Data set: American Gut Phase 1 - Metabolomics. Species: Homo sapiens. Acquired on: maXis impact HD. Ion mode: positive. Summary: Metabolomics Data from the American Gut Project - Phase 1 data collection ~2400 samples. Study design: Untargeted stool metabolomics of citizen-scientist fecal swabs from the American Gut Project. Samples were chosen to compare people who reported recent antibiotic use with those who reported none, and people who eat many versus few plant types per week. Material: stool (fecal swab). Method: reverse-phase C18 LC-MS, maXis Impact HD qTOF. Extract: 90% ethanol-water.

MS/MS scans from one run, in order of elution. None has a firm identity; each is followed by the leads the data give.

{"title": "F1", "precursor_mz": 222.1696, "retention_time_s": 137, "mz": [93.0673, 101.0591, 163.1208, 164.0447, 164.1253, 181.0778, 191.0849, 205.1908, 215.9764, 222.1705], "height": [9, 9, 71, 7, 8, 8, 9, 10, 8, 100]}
Tentative composition C11H20N5+. The call may need more than this one scan. Estimated probability 0.67.
Assigned peaks: 163.1208 C10H15N2+ loss of CH5N3; 222.1705 precursor

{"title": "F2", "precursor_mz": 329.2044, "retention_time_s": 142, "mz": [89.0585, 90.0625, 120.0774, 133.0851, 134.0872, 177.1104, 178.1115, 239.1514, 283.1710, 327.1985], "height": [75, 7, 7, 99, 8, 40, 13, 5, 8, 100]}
Low-mass fragments fit 133.0851 C6H13O3+, 89.0585 C4H9O2+. Often a marker: 133.0851 (polyethylene glycol unit), 89.0585 (polyethylene glycol unit); isomers are possible. Formula: undetermined. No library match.

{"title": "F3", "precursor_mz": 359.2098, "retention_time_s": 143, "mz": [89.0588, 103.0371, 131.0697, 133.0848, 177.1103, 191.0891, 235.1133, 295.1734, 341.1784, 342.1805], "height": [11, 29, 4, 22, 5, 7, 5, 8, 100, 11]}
Reads as magnesium adduct ion (MgC17H35O4S+). Estimated probability 0.81.

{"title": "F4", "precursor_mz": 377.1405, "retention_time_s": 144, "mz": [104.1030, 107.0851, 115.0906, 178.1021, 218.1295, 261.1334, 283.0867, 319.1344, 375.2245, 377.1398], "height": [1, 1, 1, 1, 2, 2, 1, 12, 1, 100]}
Tentative composition C14H26NaO10+. A better scan would help confirm this. Estimated probability 0.90.
Assigned peaks: 107.0851 C8H11+; 377.1398 precursor

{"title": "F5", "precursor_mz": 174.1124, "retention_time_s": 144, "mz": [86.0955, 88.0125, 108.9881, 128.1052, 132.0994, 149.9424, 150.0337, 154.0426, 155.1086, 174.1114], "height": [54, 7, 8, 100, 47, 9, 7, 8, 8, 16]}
Tentatively N-acetyl-l-leucine, CC(=O)NC(CC(C)C)C(=O)O or a related isomer (C8H15NO3, [M+H]+). Class: Carboxylic acids and derivatives. A better scan would help confirm this. Estimated probability 0.57.
Assigned peaks: 86.0955 C5H12N+ loss of C3H4O3; 128.1052 C7H14NO+ loss of CH2O2; 174.1114 precursor
Ranked candidates for C8H15NO3 [M+H]+: 57% N-acetyl-l-leucine, CC(=O)NC(CC(C)C)C(=O)O; 5% N-Acetyl-allo-isoleucine, CCC(C)C(NC(C)=O)C(=O)O; 5% N-acetyl-d-norleucine, CCCCC(NC(C)=O)C(=O)O; 33% none of these

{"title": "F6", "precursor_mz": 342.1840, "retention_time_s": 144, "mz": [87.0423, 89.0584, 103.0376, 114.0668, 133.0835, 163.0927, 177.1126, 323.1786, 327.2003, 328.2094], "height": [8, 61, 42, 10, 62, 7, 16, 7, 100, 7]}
Reads as magnesium adduct ion (MgC18H28N3S+). Estimated probability 0.64.

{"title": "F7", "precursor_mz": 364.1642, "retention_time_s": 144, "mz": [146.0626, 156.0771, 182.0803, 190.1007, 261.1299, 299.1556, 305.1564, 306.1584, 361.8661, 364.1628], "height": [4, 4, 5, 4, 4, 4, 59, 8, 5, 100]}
Tentative composition C21H22N3O3+.

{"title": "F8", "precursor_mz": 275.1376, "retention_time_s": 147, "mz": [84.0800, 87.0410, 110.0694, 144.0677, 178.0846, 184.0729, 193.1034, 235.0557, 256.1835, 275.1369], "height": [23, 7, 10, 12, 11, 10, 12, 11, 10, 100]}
Losses from the precursor: C3H9NO2 to 184.0729. Low-mass fragments fit 84.0800 C5H10N+. Often a marker: 84.0800 (lysine or pipecolate immonium); isomers are possible. Formula: undetermined. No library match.

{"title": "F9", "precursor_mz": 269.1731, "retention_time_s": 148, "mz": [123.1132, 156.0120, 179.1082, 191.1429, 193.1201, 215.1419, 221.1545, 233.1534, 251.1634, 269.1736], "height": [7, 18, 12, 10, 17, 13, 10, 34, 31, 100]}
Ion formula C15H25O4+; adduct and structure open.

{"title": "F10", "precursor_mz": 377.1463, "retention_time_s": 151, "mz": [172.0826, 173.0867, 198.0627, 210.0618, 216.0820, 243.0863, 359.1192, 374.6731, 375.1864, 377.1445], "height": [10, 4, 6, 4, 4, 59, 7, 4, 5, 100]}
Tentatively Riboflavin, Cc1cc2nc3c(=O)[nH]c(=O)nc-3n(CC(O)C(O)C(O)CO)c2cc1C (C17H20N4O6, [M+H]+). Class: Pteridines and derivatives. Estimated probability 0.58.
Assigned peaks: 243.0863 C12H11N4O2+; 377.1445 precursor
Ranked candidates for C17H20N4O6 [M+H]+: 58% Riboflavin, Cc1cc2nc3c(=O)[nH]c(=O)nc-3n(CC(O)C(O)C(O)CO)c2cc1C; 7% Cc1ccc2c(nc3c(=O)[nH]c(=O)nc-3n2CC(O)C(O)C(O)CO)c1C; 3% Cc1cc2nc3[nH]c(=O)n(CC(O)C(O)C(O)CO)c(=O)c3nc2cc1C; 32% none of these

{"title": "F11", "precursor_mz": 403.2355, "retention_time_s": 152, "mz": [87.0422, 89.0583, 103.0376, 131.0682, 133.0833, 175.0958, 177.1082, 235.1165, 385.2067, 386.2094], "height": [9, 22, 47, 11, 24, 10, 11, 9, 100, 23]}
Reads as magnesium adduct ion (MgC14H36N4O6Na+). Estimated probability 0.73.

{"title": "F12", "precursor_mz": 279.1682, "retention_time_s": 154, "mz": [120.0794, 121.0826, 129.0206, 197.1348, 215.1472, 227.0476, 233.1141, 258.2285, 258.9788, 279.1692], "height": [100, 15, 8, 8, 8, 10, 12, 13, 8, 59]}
Tentatively Phenylalanylisoleucine, CCC(C)C(NC(=O)C(N)Cc1ccccc1)C(=O)O or a related isomer (C15H22N2O3, [M+H]+). Class: Carboxylic acids and derivatives. Estimated probability 0.58.
Assigned peaks: 120.0794 C8H10N+; 233.1141 C14H17O3+ loss of CH6N2; 279.1692 precursor

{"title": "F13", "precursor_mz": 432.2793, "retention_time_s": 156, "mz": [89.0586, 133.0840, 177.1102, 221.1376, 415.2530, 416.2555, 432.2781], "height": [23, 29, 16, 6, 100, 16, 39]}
Ion formula C18H42NO10+; adduct and structure open. Another ion of the same compound would help confirm this.

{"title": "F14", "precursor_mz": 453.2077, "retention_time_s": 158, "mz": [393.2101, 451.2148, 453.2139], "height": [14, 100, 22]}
Ion formula C18H38KO10+; adduct and structure open. Another ion of the same compound would help confirm this. Much of the strong signal is not assigned to this ion.

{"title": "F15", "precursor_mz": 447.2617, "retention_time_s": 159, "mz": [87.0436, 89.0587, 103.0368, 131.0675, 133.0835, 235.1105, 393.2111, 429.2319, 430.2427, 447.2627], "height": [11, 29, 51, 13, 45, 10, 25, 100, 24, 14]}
Low-mass fragments fit 89.0587 C4H9O2+, 87.0436 C4H7O2+. Often a marker: 89.0587 (polyethylene glycol unit); isomers are possible. Formula: undetermined. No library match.

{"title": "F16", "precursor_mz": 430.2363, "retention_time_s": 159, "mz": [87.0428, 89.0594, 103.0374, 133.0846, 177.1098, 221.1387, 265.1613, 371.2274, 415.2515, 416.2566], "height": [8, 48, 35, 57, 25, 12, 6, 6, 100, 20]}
Low-mass fragments fit 103.0374 C4H7O3+, 89.0594 C4H9O2+, 87.0428 C4H7O2+. Often a marker: 89.0594 (polyethylene glycol unit); isomers are possible. Formula: undetermined. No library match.

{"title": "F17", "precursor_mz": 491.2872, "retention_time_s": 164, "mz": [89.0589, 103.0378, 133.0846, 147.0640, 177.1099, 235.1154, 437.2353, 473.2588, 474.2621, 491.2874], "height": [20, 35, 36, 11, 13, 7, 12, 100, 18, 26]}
Tentative composition C28H44O5P+. The call may need more than this one scan.

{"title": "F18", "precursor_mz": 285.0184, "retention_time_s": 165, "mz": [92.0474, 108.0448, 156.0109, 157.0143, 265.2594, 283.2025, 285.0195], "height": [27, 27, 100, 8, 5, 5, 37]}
Tentatively Sulfachloropyridazine, Nc1ccc(S(=O)(=O)Nc2ccc(Cl)nn2)cc1 (C10H9ClN4O2S, [M+H]+). Class: Benzene and substituted derivatives. A better scan would help confirm this. Estimated probability 0.53.
Assigned peaks: 156.0109 C6H6NO2S+; 285.0195 precursor
Ranked candidates for C10H9ClN4O2S [M+H]+: 53% Sulfachloropyridazine, Nc1ccc(S(=O)(=O)Nc2ccc(Cl)nn2)cc1; 32% Sulfaclozine, Nc1ccc(S(=O)(=O)Nc2cncc(Cl)n2)cc1; 15% none of these

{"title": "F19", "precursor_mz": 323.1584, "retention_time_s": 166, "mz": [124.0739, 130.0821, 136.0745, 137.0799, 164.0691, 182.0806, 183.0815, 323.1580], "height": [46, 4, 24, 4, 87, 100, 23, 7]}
Tentative composition C16H23N2O5+. Estimated probability 0.51.
Assigned peaks: 124.0739 C7H10NO+; 136.0745 C8H10NO+; 164.0691 C9H10NO2+; 182.0806 C9H12NO3+; 323.1580 precursor

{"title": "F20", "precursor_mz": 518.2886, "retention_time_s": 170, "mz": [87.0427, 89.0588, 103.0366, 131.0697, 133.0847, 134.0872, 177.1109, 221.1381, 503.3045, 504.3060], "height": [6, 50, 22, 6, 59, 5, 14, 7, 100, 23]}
Low-mass fragments fit 131.0697 C6H11O3+, 89.0588 C4H9O2+, 87.0427 C4H7O2+. Often a marker: 89.0588 (polyethylene glycol unit); isomers are possible. Formula: undetermined. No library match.

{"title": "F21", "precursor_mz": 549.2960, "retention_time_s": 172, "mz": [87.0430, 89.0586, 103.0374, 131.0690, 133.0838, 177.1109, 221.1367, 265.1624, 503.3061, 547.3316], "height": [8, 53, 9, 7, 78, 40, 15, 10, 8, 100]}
Low-mass fragments fit 103.0374 C4H7O3+, 89.0586 C4H9O2+, 87.0430 C4H7O2+. Often a marker: 89.0586 (polyethylene glycol unit); isomers are possible. Formula: undetermined. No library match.

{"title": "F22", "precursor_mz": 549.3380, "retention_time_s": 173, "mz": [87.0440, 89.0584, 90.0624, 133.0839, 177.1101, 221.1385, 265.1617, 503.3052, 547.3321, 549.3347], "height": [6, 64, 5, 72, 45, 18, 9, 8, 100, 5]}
Low-mass fragments fit 89.0584 C4H9O2+, 87.0440 C4H7O2+. Often a marker: 89.0584 (polyethylene glycol unit); isomers are possible. Formula: undetermined. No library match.

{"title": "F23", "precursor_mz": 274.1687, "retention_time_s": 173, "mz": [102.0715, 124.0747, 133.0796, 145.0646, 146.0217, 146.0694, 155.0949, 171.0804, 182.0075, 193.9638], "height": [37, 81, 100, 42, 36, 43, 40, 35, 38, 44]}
Formula: undetermined. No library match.

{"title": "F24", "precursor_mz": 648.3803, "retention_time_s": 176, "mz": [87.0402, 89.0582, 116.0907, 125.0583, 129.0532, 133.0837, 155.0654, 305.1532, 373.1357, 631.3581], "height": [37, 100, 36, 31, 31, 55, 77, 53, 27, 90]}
Ion formula C28H58NO15+; adduct and structure open. A better scan would help confirm this.

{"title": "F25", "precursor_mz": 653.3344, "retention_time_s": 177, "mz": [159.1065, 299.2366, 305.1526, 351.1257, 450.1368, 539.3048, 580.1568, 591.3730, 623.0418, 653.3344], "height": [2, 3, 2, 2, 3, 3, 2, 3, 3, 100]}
Tentative composition C28H54NaO15+. Another ion of the same compound would help confirm this.

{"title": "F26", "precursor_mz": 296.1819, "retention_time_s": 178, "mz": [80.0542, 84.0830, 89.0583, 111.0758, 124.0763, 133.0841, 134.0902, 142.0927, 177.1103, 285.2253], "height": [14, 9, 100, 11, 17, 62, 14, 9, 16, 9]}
Low-mass fragments fit 89.0583 C4H9O2+. Often a marker: 89.0583 (polyethylene glycol unit); isomers are possible. Formula: undetermined. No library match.

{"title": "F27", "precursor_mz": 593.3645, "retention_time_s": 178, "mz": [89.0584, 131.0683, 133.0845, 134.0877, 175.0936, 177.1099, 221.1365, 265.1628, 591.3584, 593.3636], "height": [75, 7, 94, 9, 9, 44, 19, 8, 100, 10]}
Low-mass fragments fit 89.0584 C4H9O2+. Often a marker: 89.0584 (polyethylene glycol unit); isomers are possible. Formula: undetermined. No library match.

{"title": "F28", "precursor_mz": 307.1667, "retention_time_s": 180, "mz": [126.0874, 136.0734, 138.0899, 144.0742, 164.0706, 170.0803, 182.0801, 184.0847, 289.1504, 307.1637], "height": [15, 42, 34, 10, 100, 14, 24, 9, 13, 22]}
Tentative composition C16H23N2O4+. A better scan would help confirm this. Estimated probability 0.67.
Assigned peaks: 136.0734 C8H10NO+; 138.0899 C8H12NO+; 170.0803 C8H12NO3+; 182.0801 C9H12NO3+; 289.1504 C16H21N2O3+ loss of H2O; 307.1637 precursor

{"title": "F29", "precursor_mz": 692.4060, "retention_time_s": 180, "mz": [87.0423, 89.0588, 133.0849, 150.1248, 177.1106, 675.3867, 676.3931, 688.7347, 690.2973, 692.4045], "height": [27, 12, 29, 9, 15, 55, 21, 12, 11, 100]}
Ion formula C30H62NO16+; adduct and structure open. A better scan would help confirm this.

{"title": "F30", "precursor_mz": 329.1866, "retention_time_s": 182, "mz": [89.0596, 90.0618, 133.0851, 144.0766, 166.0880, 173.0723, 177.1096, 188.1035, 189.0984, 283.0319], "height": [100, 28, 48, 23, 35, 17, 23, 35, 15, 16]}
Low-mass fragments fit 133.0851 C6H13O3+, 89.0596 C4H9O2+. Often a marker: 133.0851 (polyethylene glycol unit), 89.0596 (polyethylene glycol unit); isomers are possible. Formula: undetermined. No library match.

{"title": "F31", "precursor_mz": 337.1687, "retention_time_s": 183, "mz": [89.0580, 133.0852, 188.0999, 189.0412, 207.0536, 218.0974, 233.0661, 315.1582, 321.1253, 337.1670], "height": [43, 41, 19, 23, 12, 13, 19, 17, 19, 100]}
Low-mass fragments fit 133.0852 C6H13O3+, 89.0580 C4H9O2+. Often a marker: 133.0852 (polyethylene glycol unit), 89.0580 (polyethylene glycol unit); isomers are possible. Formula: undetermined. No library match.

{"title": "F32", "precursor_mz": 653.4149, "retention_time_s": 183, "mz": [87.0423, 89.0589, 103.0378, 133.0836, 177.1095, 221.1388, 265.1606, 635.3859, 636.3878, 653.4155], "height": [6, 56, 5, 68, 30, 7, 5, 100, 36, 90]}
Low-mass fragments fit 103.0378 C4H7O3+, 89.0589 C4H9O2+, 87.0423 C4H7O2+. Often a marker: 89.0589 (polyethylene glycol unit); isomers are possible. Formula: undetermined. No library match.

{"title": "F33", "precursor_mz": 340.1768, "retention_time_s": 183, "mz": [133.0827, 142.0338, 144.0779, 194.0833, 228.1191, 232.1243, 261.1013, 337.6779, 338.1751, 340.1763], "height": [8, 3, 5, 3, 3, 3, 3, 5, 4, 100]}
Formula: undetermined. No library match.

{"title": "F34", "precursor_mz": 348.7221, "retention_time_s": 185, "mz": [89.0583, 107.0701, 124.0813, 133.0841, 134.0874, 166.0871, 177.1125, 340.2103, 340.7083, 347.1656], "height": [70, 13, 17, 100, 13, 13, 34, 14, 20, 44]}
Low-mass fragments fit 107.0701 C4H11O3+, 89.0583 C4H9O2+. Often a marker: 89.0583 (polyethylene glycol unit); isomers are possible. Formula: undetermined. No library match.
